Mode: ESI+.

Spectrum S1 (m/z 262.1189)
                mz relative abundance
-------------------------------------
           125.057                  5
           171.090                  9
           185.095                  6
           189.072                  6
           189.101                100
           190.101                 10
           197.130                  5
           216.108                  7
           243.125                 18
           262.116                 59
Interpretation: Best ion formula, uncertain: C13H16N3O3+. (p = 0.54). It comes off at 0.8 min.
Annotated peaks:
  262.116: C13H16N3O3+ precursor
  189.101: C11H13N2O+
  171.090: C11H11N2+

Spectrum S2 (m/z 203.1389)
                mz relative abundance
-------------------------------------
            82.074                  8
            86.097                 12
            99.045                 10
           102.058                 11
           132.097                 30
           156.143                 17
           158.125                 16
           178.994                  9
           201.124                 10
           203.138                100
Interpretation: The ion is C9H19N2O3+. This scan alone may not settle the call. It comes off at 0.8 min.

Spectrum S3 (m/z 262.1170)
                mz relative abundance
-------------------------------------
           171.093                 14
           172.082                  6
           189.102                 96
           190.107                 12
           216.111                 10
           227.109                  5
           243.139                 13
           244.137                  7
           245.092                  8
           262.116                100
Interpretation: Best ion formula, uncertain: C13H16N3O3+. (p = 0.54). It comes off at 0.8 min.
Annotated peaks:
  262.116: C13H16N3O3+ precursor
  245.092: C13H13N2O3+
  216.111: C12H14N3O+
  189.102: C11H13N2O+
  171.093: C11H11N2+

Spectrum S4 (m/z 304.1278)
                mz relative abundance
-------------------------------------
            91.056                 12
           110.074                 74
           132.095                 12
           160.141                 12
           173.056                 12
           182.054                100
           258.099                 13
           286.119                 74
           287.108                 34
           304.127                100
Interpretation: The ion is C15H18N3O4+. This scan alone may not settle the call. It comes off at 0.8 min.

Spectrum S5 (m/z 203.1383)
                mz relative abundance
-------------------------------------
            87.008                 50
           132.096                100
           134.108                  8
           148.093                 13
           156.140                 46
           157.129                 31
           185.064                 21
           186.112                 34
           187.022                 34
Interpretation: Precursor loses NH3 to 186.112. By mass alone: 156.140 C9H18NO+, 87.008 C3H3O3+. It comes off at 0.8 min.

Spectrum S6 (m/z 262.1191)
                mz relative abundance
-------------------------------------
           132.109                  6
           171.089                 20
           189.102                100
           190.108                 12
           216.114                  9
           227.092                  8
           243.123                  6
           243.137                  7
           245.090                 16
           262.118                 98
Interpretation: Candidate ion formulas, none certain: C13H16N3O3+ 0.84. The first would be C13H15N3O3 as [M+H]+. Assuming C13H16N3O3+: peaks explained: 245.090 C13H13N2O3+, 216.114 C12H14N3O+, 189.102 C11H13N2O+. It comes off at 0.9 min.

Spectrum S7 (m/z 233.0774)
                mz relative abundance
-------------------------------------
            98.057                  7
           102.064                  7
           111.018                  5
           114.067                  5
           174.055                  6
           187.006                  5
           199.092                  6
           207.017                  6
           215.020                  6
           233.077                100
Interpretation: Precursor loses H2S to 199.092. By mass alone: 111.018 C4H3N2O2+, 102.064 C3H8N3O+. It comes off at 0.9 min.

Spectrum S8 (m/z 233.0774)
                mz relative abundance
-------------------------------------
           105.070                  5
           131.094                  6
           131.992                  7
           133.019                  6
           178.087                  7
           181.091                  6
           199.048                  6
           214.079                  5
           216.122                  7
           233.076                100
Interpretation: Best ion formula, uncertain: C11H14NaO4+. This ion alone may not settle the call. It comes off at 0.9 min.

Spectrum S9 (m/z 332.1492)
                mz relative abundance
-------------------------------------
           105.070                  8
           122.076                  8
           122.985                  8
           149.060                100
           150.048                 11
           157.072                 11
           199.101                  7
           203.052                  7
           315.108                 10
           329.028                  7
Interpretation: The ion is C18H22NO5+. This scan alone may not settle the call. (p = 0.96). It comes off at 0.9 min.
Annotated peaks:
  149.060: C9H9O2+
  105.070: C8H9+
Chance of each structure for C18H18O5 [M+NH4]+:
  Diethylene glycol dibenzoate, O=C(OCCOCCOC(=O)c1ccccc1)c1ccccc1: 0.30
  something else: 0.70

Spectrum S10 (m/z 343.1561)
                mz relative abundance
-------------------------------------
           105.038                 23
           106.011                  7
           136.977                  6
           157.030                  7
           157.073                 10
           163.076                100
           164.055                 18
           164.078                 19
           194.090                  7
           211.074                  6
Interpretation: [M+H]+ of C20H22O5; best candidate, uncertain: Di(propylene glycol) dibenzoate, CC(COCC(C)OC(=O)c1ccccc1)OC(=O)c1ccccc1. (p = 0.57). It comes off at 0.9 min.
Annotated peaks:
  211.074: C14H11O2+
  163.076: C10H11O2+
Chance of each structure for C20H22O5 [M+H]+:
  Di(propylene glycol) dibenzoate, CC(COCC(C)OC(=O)c1ccccc1)OC(=O)c1ccccc1: 0.57
  2-(2-benzoyloxypropoxy)propyl benzoate, CC(COC(=O)c1ccccc1)OCC(C)OC(=O)c1ccccc1: 0.05
  3-(3-benzoyloxypropoxy)propyl benzoate, O=C(OCCCOCCCOC(=O)c1ccccc1)c1ccccc1: 0.04
  something else: 0.34

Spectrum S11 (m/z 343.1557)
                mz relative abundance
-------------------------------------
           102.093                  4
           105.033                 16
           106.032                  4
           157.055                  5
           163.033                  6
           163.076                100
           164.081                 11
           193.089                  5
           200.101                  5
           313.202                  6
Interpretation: [M+H]+ of C20H22O5; best candidate, uncertain: Di(propylene glycol) dibenzoate, CC(COCC(C)OC(=O)c1ccccc1)OC(=O)c1ccccc1. This scan alone may not settle the call. (p = 0.59). It comes off at 1.0 min.
Annotated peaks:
  163.076: C10H11O2+
  105.033: C7H5O+
Chance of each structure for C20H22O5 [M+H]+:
  Di(propylene glycol) dibenzoate, CC(COCC(C)OC(=O)c1ccccc1)OC(=O)c1ccccc1: 0.59
  2-(2-benzoyloxypropoxy)propyl benzoate, CC(COC(=O)c1ccccc1)OCC(C)OC(=O)c1ccccc1: 0.07
  3-(3-benzoyloxypropoxy)propyl benzoate, O=C(OCCCOCCCOC(=O)c1ccccc1)c1ccccc1: 0.04
  something else: 0.30

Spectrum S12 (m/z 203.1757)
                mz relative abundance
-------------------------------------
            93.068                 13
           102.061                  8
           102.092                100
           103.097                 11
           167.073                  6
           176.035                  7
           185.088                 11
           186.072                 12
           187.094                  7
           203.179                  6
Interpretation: Best ion formula, uncertain: C10H23N2O2+. (p = 0.66). It comes off at 1.0 min.
Annotated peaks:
  102.092: C5H12NO+
  93.068: C7H9+

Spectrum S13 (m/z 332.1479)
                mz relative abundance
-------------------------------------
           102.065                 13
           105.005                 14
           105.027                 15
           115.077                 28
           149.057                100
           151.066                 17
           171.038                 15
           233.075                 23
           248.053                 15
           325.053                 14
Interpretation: The ion is C18H22NO5+. This scan alone may not settle the call. Much of the strong signal is not assigned to this ion. It comes off at 1.0 min.

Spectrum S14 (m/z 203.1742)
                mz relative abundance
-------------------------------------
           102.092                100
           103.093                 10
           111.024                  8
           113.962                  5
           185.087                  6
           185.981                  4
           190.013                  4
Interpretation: Best ion formula, uncertain: C10H23N2O2+. (p = 0.66). It comes off at 1.0 min.
Annotated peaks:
  102.092: C5H12NO+

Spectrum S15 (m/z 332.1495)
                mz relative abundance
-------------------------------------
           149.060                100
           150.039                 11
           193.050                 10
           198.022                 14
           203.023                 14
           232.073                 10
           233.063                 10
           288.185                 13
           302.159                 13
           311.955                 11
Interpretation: The ion is C18H22NO5+. This scan alone may not settle the call. (p = 0.94). It comes off at 1.0 min.
Annotated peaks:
  193.050: C10H9O4+
  150.039: C4H8NO5+
  149.060: C9H9O2+

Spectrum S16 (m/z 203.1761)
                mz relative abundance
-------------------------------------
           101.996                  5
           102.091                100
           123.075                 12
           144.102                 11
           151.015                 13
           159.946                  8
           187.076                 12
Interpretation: Possibly a dimer of the ion at 102.091. Precursor loses C3H9N to 144.102. Candidate ion formulas, none certain: C10H23N2O2+ 0.10. It comes off at 1.0 min.

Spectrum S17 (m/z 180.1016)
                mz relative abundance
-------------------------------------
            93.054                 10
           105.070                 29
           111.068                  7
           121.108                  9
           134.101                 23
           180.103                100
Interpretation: C10H14NO2+; most likely C10H13NO2 as [M+H]+. No structure assigned. It comes off at 1.1 min.

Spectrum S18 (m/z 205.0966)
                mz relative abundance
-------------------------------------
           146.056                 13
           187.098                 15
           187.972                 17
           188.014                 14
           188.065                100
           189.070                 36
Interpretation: The ion is C11H13N2O2+. This scan alone may not settle the call. Much of the strong signal is not assigned to this ion. It comes off at 1.1 min.

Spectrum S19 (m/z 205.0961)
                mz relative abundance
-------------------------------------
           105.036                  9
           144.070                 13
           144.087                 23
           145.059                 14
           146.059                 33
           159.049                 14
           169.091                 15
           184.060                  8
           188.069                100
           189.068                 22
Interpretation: Likely Tryptophan, NC(Cc1c[nH]c2ccccc12)C(=O)O (C11H12N2O2, [M+H]+). (p = 0.76). It comes off at 1.1 min.
Annotated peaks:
  189.068: C10H9N2O2+
  188.069: C11H10NO2+
  146.059: C9H8NO+
Chance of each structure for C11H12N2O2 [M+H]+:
  Tryptophan, NC(Cc1c[nH]c2ccccc12)C(=O)O: 0.76
  2-(1H-indol-3-ylmethylamino)acetic acid, O=C(O)CNCc1c[nH]c2ccccc12: 0.03
  something else: 0.21

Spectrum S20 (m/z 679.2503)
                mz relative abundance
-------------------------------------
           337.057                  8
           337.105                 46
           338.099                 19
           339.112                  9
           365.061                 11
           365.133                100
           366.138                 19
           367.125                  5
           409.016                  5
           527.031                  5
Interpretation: Candidate ion formulas, none certain: C33H44O13P+ 0.11. It comes off at 1.1 min.

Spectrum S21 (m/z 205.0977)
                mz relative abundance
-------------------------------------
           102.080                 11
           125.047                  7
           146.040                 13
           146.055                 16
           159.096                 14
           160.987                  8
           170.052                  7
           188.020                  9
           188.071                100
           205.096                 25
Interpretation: Likely Tryptophan, NC(Cc1c[nH]c2ccccc12)C(=O)O (C11H12N2O2, [M+H]+). Likely class: Indoles and derivatives. This scan alone may not settle the call. (p = 0.75). It comes off at 1.1 min.
Annotated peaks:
  205.096: C11H13N2O2+ precursor
  188.071: C11H10NO2+
Chance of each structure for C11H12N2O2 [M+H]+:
  Tryptophan, NC(Cc1c[nH]c2ccccc12)C(=O)O: 0.75
  2-(1H-indol-3-ylmethylamino)acetic acid, O=C(O)CNCc1c[nH]c2ccccc12: 0.03
  something else: 0.22

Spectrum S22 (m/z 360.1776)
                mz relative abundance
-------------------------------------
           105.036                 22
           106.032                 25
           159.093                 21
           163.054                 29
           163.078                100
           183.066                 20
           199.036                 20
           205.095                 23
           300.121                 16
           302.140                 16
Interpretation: The ion is C20H26NO5+. This scan alone may not settle the call. Much of the strong signal is not assigned to this ion. It comes off at 1.3 min.

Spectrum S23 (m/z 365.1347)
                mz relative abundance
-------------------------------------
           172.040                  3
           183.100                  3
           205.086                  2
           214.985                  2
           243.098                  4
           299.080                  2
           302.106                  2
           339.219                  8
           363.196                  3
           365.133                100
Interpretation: Best ion formula, uncertain: C20H22NaO5+. This scan alone may not settle the call. It comes off at 1.4 min.

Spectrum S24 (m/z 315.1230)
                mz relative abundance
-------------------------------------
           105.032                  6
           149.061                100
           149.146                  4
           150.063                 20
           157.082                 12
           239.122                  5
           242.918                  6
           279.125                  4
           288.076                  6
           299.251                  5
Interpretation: [M+H]+ of C18H18O5; best candidate, uncertain: Diethylene glycol dibenzoate, O=C(OCCOCCOC(=O)c1ccccc1)c1ccccc1. This scan alone may not settle the call. (p = 0.63). It comes off at 1.4 min.
Annotated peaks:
  149.061: C9H9O2+
  105.032: C7H5O+
Chance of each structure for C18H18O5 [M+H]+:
  Diethylene glycol dibenzoate, O=C(OCCOCCOC(=O)c1ccccc1)c1ccccc1: 0.63
  something else: 0.37

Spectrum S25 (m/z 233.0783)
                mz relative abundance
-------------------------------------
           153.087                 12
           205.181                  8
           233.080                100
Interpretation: The ion is C11H14NaO4+. This ion alone may not settle the call. It comes off at 1.5 min.

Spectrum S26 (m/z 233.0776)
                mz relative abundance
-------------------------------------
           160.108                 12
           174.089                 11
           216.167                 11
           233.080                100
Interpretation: The ion is C11H14NaO4+. This ion alone may not settle the call. It comes off at 1.5 min.

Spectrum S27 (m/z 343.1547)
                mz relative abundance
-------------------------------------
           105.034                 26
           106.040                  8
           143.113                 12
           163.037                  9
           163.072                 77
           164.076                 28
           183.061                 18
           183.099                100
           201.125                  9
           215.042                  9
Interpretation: Best ion formula, uncertain: C20H23O5+. This scan alone may not settle the call. Much of the strong signal is not assigned to this ion. It comes off at 1.5 min.

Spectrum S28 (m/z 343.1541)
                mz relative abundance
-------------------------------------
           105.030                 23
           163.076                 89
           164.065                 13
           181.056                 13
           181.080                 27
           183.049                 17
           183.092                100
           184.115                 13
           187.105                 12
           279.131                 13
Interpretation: Best ion formula, uncertain: C20H23O5+. Much of the strong signal is not assigned to this ion. It comes off at 1.5 min.

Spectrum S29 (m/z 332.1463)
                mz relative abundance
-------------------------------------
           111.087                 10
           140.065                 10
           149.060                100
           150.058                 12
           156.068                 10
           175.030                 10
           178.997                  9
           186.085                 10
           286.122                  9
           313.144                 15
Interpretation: C18H22NO5+; most likely C18H18O5 as [M+NH4]+. No structure assigned. This scan alone may not settle the call. (p = 0.71). It comes off at 1.5 min.
Annotated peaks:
  149.060: C9H9O2+
Chance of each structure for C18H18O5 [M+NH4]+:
  Diethylene glycol dibenzoate, O=C(OCCOCCOC(=O)c1ccccc1)c1ccccc1: 0.32
  something else: 0.68

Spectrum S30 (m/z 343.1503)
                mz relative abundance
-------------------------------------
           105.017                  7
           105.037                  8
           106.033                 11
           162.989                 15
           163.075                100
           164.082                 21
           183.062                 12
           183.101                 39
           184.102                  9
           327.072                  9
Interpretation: Tentatively Di(propylene glycol) dibenzoate, CC(COCC(C)OC(=O)c1ccccc1)OC(=O)c1ccccc1 or a related isomer (C20H22O5, [M+H]+). (p = 0.58). It comes off at 1.5 min.
Annotated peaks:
  183.101: C10H15O3+
  163.075: C10H11O2+
  105.017: C3H5O4+
Chance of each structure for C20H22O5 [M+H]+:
  Di(propylene glycol) dibenzoate, CC(COCC(C)OC(=O)c1ccccc1)OC(=O)c1ccccc1: 0.29
  2-(2-benzoyloxypropoxy)propyl benzoate, CC(COC(=O)c1ccccc1)OCC(C)OC(=O)c1ccccc1: 0.20
  3-(3-benzoyloxypropoxy)propyl benzoate, O=C(OCCCOCCCOC(=O)c1ccccc1)c1ccccc1: 0.10
  3-(2-benzoyloxypropoxy)propyl benzoate, CC(COCCCOC(=O)c1ccccc1)OC(=O)c1ccccc1: 0.04
  something else: 0.37

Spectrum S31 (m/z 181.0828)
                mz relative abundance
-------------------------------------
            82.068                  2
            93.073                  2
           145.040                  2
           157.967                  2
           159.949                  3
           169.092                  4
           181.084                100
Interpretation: The ion is C8H14NaO3+. This ion alone may not settle the call. It comes off at 1.6 min.

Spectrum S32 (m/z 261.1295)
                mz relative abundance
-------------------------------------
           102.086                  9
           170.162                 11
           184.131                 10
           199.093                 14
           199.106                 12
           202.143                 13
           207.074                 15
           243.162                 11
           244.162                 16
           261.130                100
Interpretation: Best ion formula, uncertain: C10H22NaO6+. This ion alone may not settle the call. It comes off at 1.7 min.

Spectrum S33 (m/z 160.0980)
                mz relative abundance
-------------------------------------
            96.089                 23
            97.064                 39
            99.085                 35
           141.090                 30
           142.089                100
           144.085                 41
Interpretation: Best ion formula, uncertain: C7H14NO3+. This scan alone may not settle the call. It comes off at 1.7 min.

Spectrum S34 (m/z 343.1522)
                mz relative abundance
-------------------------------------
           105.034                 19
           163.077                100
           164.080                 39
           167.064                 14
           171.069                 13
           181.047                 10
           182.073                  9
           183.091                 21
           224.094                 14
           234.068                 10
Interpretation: Likely Di(propylene glycol) dibenzoate, CC(COCC(C)OC(=O)c1ccccc1)OC(=O)c1ccccc1 (C20H22O5, [M+H]+). Much of the strong signal is not assigned to this ion. It comes off at 1.7 min.

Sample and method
Sample origin: Homo sapiens
Instrument: maXis
Preparation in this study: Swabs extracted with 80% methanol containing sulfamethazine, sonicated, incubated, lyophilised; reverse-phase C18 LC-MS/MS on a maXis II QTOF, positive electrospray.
Clinical group: deceased
Method: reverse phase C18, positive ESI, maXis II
Material: skin swab
Treatment: decomposition of donor body outdoors
Extract: 80% methanol
Title: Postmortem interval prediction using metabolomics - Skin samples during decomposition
